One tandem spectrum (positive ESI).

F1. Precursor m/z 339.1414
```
pk 339.1407 100 = precursor
pk 234.0864 73 = C11H15NaO4+•
pk 307.1152 24 = C14H20NaO6+ (loss of CH4O)
pk 321.1679 16
pk 99.0441 14 = C5H7O2+
pk 181.0497 14 = C9H9O4+ (loss of C6H15NaO3)
pk 318.0849 11
pk 109.0647 11 = C7H9O+
pk 235.0902 10
pk 111.0806 10 = C7H11O+
pk 123.0423 9 = C5H8NaO2+
pk 123.0805 9 = C8H11O+
pk 95.0490 9 = C6H7O+
pk 167.0703 8 = C9H11O3+ (loss of C6H13NaO4)
pk 107.0857 7 = C8H11+
pk 258.0828 7
pk 233.0747 7
pk 249.1450 7 = C13H22NaO3+ (loss of C2H2O4)
pk 85.0651 7 = C5H9O+
pk 125.0959 7 = C8H13O+
pk 135.0807 6 = C9H11O+
pk 97.0649 6 = C6H9O+
pk 281.1355 6 = C13H22NaO5+ (loss of C2H2O2)
pk 81.0700 6 = C6H9+
pk 139.0754 6 = C8H11O2+
pk 169.0496 6 = C8H9O4+ (loss of C7H15NaO3)
pk 95.0855 6 = C7H11+
pk 97.0282 6 = C5H5O2+
```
Best ion formula, uncertain: C15H24NaO7+. This scan alone may not settle the call. Retention time: 2.1 min.

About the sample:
Species: Homo sapiens
Acquired on: Q Exactive
Method: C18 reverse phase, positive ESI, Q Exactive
Extract: ethanol-water (9:1)
Material: arm skin swab
Time: day 7
MassIVE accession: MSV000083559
